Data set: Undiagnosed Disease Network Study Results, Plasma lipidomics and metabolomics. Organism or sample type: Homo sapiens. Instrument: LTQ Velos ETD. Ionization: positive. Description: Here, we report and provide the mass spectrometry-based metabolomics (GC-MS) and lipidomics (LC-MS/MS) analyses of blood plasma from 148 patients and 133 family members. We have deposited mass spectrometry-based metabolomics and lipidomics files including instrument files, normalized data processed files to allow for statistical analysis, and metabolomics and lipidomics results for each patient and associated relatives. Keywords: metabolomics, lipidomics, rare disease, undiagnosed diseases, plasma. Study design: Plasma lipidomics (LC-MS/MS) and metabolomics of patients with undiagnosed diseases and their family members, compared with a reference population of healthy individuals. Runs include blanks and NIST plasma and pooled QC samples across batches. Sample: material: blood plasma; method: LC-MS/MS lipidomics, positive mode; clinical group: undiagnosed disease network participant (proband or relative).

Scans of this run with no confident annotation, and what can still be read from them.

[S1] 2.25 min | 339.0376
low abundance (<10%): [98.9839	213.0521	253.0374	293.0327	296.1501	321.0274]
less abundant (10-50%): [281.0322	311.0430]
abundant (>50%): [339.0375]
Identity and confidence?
Likely metal adduct ion.

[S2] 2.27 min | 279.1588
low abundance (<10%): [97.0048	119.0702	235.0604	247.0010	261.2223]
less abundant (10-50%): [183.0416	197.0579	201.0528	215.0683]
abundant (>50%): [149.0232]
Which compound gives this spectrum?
Ion C16H23O4+, likely [M+H]+ of C16H22O4; structure open. Likely class: Benzene and substituted derivatives. A better scan would help confirm this.
Ranked candidates for C16H22O4 [M+H]+: Dibutyl phthalate, CCCCOC(=O)c1ccccc1C(=O)OCCCC (38%); Diisobutyl phthalate, CC(C)COC(=O)c1ccccc1C(=O)OCC(C)C (3%); Octyl hydrogen phthalate, CCCCCCCCOC(=O)c1ccccc1C(=O)O (3%); other (56%)
Peaks: 149.0232: C8H5O3+; 119.0702: C5H11O3+

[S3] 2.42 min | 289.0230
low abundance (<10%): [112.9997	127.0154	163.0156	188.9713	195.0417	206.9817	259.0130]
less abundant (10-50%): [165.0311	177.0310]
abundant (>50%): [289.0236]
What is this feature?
[M+H]+ of C7H14O8P2, probably COP1(=O)OCC2(CO1)COP(=O)(OC)OC2.
Ranked candidates for C7H14O8P2 [M+H]+: COP1(=O)OCC2(CO1)COP(=O)(OC)OC2 (78%); other (22%)
Peaks: 289.0236: C7H15O8P2+ precursor; 259.0130: C6H13O7P2+ loss of CH2O; 206.9817: C2H9O7P2+ loss of C5H6O; 195.0417: C6H12O5P+ loss of CH3O3P; 188.9713: C2H7O6P2+; 177.0310: C6H10O4P+; 165.0311: C5H10O4P+; 163.0156: C5H8O4P+; 127.0154: C2H8O4P+; 112.9997: CH6O4P+

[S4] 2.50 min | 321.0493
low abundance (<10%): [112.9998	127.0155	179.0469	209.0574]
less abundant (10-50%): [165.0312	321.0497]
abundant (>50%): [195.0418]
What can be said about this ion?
Formula candidates: C8H19O9P2+ (score 0.80, explains 100%); C14H15ClNaO5+ (score 0.14, explains 100%). If right, neutral C8H18O9P2, [M+H]+. Under C8H19O9P2+: assigned ions: 195.0418 C6H12O5P+, 165.0312 C5H10O4P+, 127.0155 C2H8O4P+.

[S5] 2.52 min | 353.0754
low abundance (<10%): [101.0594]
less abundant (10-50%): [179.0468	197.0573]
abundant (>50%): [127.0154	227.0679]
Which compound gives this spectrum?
Ion C9H23O10P2+, likely [M+H]+ of C9H22O10P2; structure open.
Ranked candidates for C9H22O10P2 [M+H]+: COP(=O)(OC)OCC(CO)(CO)COP(=O)(OC)OC (in silico) (18%); other (82%)
Peaks: 227.0679: C7H16O6P+; 197.0573: C6H14O5P+; 179.0468: C6H12O4P+; 127.0154: C2H8O4P+

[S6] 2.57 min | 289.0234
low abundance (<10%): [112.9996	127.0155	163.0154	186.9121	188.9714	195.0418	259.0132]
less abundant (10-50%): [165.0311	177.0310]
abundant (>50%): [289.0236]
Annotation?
[M+H]+ of C7H14O8P2, probably COP1(=O)OCC2(CO1)COP(=O)(OC)OC2.
Ranked candidates for C7H14O8P2 [M+H]+: COP1(=O)OCC2(CO1)COP(=O)(OC)OC2 (78%); other (22%)
Peaks: 289.0236: C7H15O8P2+ precursor; 259.0132: C6H13O7P2+ loss of CH2O; 195.0418: C6H12O5P+ loss of CH3O3P; 188.9714: C2H7O6P2+; 177.0310: C6H10O4P+; 165.0311: C5H10O4P+; 163.0154: C5H8O4P+; 127.0155: C2H8O4P+; 112.9996: CH6O4P+

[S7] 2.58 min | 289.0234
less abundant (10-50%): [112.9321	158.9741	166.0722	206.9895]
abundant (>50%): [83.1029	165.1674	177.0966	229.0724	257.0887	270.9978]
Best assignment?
The ion is C7H15O8P2+. A better scan would help confirm this. Much of the strong signal is not assigned to this ion.

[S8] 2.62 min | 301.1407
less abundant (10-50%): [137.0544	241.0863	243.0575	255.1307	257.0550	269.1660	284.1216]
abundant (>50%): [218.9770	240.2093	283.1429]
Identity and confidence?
Best ion formula, uncertain: C16H22NaO4+. This ion alone may not settle the call. Much of the strong signal is not assigned to this ion.

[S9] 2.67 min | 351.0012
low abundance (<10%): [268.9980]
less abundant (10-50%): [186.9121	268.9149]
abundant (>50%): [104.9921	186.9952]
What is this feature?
Probably not a sample metabolite as such: salt cluster ion, C8H12O8Na5+.

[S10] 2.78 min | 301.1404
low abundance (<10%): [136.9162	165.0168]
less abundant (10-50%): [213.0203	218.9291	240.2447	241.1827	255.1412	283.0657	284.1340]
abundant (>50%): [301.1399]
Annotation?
Best ion formula, uncertain: C16H22NaO4+. A better scan would help confirm this.

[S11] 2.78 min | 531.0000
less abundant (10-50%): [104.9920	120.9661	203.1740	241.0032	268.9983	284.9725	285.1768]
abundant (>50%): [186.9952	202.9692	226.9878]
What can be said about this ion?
Likely inorganic or metal-containing ion. A better scan would help confirm this.

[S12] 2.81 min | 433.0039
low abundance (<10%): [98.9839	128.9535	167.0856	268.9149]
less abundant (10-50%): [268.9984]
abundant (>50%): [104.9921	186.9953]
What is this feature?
Probably not a sample metabolite as such: salt cluster ion, C10H15O10Na6+.

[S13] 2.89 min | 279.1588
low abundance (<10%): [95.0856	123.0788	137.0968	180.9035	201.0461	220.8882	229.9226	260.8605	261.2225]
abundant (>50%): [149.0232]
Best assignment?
Ion C16H23O4+, likely [M+H]+ of C16H22O4; structure open. Likely class: Benzene and substituted derivatives. A better scan would help confirm this.
Ranked candidates for C16H22O4 [M+H]+: Dibutyl phthalate, CCCCOC(=O)c1ccccc1C(=O)OCCCC (22%); Diisobutyl phthalate, CC(C)COC(=O)c1ccccc1C(=O)OCC(C)C (5%); Octyl hydrogen phthalate, CCCCCCCCOC(=O)c1ccccc1C(=O)O (5%); other (68%)
Peaks: 149.0232: C8H5O3+

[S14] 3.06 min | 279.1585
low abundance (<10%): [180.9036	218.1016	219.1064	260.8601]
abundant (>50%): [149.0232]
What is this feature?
Ion C16H23O4+, likely [M+H]+ of C16H22O4; structure open.
Ranked candidates for C16H22O4 [M+H]+: Dibutyl phthalate, CCCCOC(=O)c1ccccc1C(=O)OCCCC (30%); MEHP, CCCCC(CC)COC(=O)c1ccccc1C(=O)O (11%); Diisobutyl phthalate, CC(C)COC(=O)c1ccccc1C(=O)OCC(C)C (10%); Octyl hydrogen phthalate, CCCCCCCCOC(=O)c1ccccc1C(=O)O (6%); other (43%)
Peaks: 149.0232: C8H5O3+

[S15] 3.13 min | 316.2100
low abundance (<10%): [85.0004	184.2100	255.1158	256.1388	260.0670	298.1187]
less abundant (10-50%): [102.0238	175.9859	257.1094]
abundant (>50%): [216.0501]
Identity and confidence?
Best ion formula, uncertain: C16H30NO5+. A better scan would help confirm this. Much of the strong signal is not assigned to this ion.

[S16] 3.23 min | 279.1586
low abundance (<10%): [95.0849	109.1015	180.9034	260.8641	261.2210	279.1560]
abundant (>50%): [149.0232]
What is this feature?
Tentatively Dibutyl phthalate, CCCCOC(=O)c1ccccc1C(=O)OCCCC or a related isomer (C16H22O4, [M+H]+).
Ranked candidates for C16H22O4 [M+H]+: Dibutyl phthalate, CCCCOC(=O)c1ccccc1C(=O)OCCCC (51%); Diisobutyl phthalate, CC(C)COC(=O)c1ccccc1C(=O)OCC(C)C (7%); MEHP, CCCCC(CC)COC(=O)c1ccccc1C(=O)O (5%); other (37%)
Peaks: 279.1560: C16H23O4+ precursor; 149.0232: C8H5O3+

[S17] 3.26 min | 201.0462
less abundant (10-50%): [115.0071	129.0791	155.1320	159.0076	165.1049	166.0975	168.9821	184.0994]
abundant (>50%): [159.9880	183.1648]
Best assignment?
The ion is C13H10Cl+. A better scan would help confirm this. Much of the strong signal is not assigned to this ion.

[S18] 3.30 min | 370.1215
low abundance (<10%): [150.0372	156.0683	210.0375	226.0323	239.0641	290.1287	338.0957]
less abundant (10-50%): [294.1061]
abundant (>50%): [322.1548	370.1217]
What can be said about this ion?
Formula candidates: C19H20N3O3S+ (score 0.64, explains 94%). If right, neutral C19H19N3O3S, [M+H]+. Under C19H20N3O3S+: peaks explained: 338.0957 C18H16N3O2S+, 322.1548 C19H20N3O2+, 294.1061 C17H16N3S+, 290.1287 C18H16N3O+, 226.0323 C13H8NOS+, 210.0375 C13H8NS+, 150.0372 C8H8NS+.

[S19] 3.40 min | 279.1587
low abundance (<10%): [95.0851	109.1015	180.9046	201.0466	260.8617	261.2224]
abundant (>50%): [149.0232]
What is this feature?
Tentatively Dibutyl phthalate, CCCCOC(=O)c1ccccc1C(=O)OCCCC or a related isomer (C16H22O4, [M+H]+).
Ranked candidates for C16H22O4 [M+H]+: Dibutyl phthalate, CCCCOC(=O)c1ccccc1C(=O)OCCCC (51%); Diisobutyl phthalate, CC(C)COC(=O)c1ccccc1C(=O)OCC(C)C (7%); MEHP, CCCCC(CC)COC(=O)c1ccccc1C(=O)O (5%); other (37%)
Peaks: 149.0232: C8H5O3+

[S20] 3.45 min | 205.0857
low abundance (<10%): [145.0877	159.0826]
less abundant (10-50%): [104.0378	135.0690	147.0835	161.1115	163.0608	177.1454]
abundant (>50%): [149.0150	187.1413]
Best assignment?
Best ion formula, uncertain: C12H13O3+. A better scan would help confirm this. Much of the strong signal is not assigned to this ion.

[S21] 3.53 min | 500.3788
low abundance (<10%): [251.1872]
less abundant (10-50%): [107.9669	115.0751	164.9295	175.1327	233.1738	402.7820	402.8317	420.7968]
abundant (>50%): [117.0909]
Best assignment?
[M+NH4]+ of C24H50O9, probably PPG (8), CC(O)COC(C)COC(C)COC(C)COC(C)COC(C)COC(C)COC(C)CO. Likely class: Organooxygen compounds. A better scan would help confirm this.
Ranked candidates for C24H50O9 [M+NH4]+: PPG (8), CC(O)COC(C)COC(C)COC(C)COC(C)COC(C)COC(C)COC(C)CO (70%); OCCCOCCCOCCCOCCCOCCCOCCCOCCCOCCCO (4%); CC(O)COC(C)COC(C)COC(C)COCC(C)OCC(C)OCC(C)OCC(C)O (4%); other (22%)
Peaks: 233.1738: C12H25O4+; 175.1327: C9H19O3+; 117.0909: C6H13O2+; 115.0751: C6H11O2+

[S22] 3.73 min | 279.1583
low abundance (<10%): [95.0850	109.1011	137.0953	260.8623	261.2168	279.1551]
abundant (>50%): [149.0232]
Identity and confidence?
Tentatively Dibutyl phthalate, CCCCOC(=O)c1ccccc1C(=O)OCCCC or a related isomer (C16H22O4, [M+H]+).
Ranked candidates for C16H22O4 [M+H]+: Dibutyl phthalate, CCCCOC(=O)c1ccccc1C(=O)OCCCC (51%); Diisobutyl phthalate, CC(C)COC(=O)c1ccccc1C(=O)OCC(C)C (7%); MEHP, CCCCC(CC)COC(=O)c1ccccc1C(=O)O (5%); other (37%)
Peaks: 149.0232: C8H5O3+

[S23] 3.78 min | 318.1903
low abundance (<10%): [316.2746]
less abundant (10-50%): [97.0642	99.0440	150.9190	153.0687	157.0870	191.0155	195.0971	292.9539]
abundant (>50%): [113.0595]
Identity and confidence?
Best ion formula, uncertain: C15H28NO6+.
Peaks: 153.0687: C12H9+; 113.0595: C6H9O2+; 99.0440: C5H7O2+; 97.0642: C6H9O+

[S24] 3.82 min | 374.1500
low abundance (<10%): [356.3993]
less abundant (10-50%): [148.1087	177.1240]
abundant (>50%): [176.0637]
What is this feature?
Best ion formula, uncertain: C19H21FN3O4+. A better scan would help confirm this.
Peaks: 176.0637: C11H9FO+•; 148.1087: C5H14N3O2+

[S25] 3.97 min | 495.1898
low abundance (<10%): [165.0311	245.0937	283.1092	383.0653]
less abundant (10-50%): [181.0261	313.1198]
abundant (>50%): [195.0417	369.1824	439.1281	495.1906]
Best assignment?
Formula candidates: C21H37O9P2+ (score 0.84, explains 98%). If right, neutral C21H36O9P2, [M+H]+. Under C21H37O9P2+: main product ions: 439.1281 C17H29O9P2+, 383.0653 C13H21O9P2+, 369.1824 C19H30O5P+, 313.1198 C15H22O5P+, 283.1092 C14H20O4P+, 245.0937 C11H18O4P+, 195.0417 C6H12O5P+, 181.0261 C5H10O5P+, 165.0311 C5H10O4P+. Precursor loses C4H8 to 439.1281.

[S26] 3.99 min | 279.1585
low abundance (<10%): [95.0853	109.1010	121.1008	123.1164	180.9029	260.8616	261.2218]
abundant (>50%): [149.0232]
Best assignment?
Tentatively Dibutyl phthalate, CCCCOC(=O)c1ccccc1C(=O)OCCCC or a related isomer (C16H22O4, [M+H]+).
Ranked candidates for C16H22O4 [M+H]+: Dibutyl phthalate, CCCCOC(=O)c1ccccc1C(=O)OCCCC (51%); Diisobutyl phthalate, CC(C)COC(=O)c1ccccc1C(=O)OCC(C)C (7%); MEHP, CCCCC(CC)COC(=O)c1ccccc1C(=O)O (5%); other (37%)
Peaks: 149.0232: C8H5O3+; 95.0853: C7H11+

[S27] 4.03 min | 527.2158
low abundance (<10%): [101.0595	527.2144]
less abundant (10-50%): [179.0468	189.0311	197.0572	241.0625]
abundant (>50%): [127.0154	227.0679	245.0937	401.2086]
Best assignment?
Ion C22H41O10P2+, likely [M+H]+ of C22H40O10P2; structure open.
Ranked candidates for C22H40O10P2 [M+H]+: COP(=O)(OC)OCC(CO)(CO)COP(=O)(OC)Oc1ccc(C(C)(C)C)cc1C(C)(C)C (in silico) (14%); other (86%)
Peaks: 527.2144: C22H41O10P2+ precursor; 401.2086: C20H34O6P+; 245.0937: C11H18O4P+; 241.0625: C11H14O4P+; 227.0679: C7H16O6P+; 197.0572: C6H14O5P+; 189.0311: C7H10O4P+; 179.0468: C6H12O4P+; 127.0154: C2H8O4P+; 101.0595: C5H9O2+

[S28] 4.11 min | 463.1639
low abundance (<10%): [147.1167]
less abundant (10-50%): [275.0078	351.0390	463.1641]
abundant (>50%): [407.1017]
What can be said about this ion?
Formula candidates: C20H33O8P2+ (score 0.30, explains 100%). Precursor loses C4H8 to 407.1017.

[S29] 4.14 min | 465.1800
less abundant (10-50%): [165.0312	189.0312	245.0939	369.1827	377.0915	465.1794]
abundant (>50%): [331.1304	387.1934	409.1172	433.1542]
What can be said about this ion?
Formula candidates: C20H35O8P2+ (score 0.22, explains 98%). Precursor loses CH4O to 433.1542, C4H8 to 409.1172.

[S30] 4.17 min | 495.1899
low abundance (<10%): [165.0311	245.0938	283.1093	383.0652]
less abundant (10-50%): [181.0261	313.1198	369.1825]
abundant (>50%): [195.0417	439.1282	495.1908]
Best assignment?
Formula candidates: C21H37O9P2+ (score 0.82, explains 100%). If right, neutral C21H36O9P2, [M+H]+. Under C21H37O9P2+: fragments: 439.1282 C17H29O9P2+, 383.0652 C13H21O9P2+, 369.1825 C19H30O5P+, 313.1198 C15H22O5P+, 283.1093 C14H20O4P+, 245.0938 C11H18O4P+, 195.0417 C6H12O5P+, 181.0261 C5H10O5P+, 165.0311 C5H10O4P+. Precursor loses C4H8 to 439.1282.
